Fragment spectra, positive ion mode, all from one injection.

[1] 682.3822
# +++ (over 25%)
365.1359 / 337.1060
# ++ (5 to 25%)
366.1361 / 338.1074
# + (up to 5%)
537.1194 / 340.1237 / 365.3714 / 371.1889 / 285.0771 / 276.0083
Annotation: Ranked ion formulas (unconfirmed): C32H60NO12S+ 0.13. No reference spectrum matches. Elutes at 204 s.

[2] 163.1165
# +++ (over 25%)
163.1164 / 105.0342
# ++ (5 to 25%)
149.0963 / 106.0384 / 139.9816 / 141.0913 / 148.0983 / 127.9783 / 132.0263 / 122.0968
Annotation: No confident formula. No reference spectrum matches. Elutes at 351 s.

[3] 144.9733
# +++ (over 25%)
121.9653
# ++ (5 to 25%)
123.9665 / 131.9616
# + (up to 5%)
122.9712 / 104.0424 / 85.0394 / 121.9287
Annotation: Reads as inorganic or metal-containing ion. This scan alone may not settle the call. Confidence 0.57. Elutes at 512 s.

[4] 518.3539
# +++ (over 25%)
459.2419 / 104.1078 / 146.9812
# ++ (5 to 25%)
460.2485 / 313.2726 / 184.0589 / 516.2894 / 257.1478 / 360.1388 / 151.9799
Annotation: Low-mass fragments fit 104.1078 C5H14NO+. No confident formula. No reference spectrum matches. Elutes at 374 s.

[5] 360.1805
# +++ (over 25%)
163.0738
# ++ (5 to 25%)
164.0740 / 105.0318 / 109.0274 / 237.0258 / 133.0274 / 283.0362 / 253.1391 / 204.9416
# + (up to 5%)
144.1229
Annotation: Best ion formula, uncertain: C20H26NO5+. Elutes at 96 s.

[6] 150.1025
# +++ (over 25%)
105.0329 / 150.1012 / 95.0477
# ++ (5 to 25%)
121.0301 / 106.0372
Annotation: Ion C8H12N3+, likely [M+H]+ of C8H11N3; structure open. Elutes at 477 s.

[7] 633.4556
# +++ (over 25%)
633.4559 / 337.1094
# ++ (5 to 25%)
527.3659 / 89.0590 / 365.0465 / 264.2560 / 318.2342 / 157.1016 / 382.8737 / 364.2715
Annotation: Low-mass fragments fit 157.1016 C12H13+, 89.0590 C4H9O2+. No confident formula. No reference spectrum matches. Elutes at 420 s.

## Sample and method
Organism: Homo sapiens
MS platform: impact
Material: feces
Extract: ethanol-water (9:1)
Clinical group: healthy
Method: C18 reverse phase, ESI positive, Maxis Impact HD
Time: day 24
Dataset: Malawi Legume Study
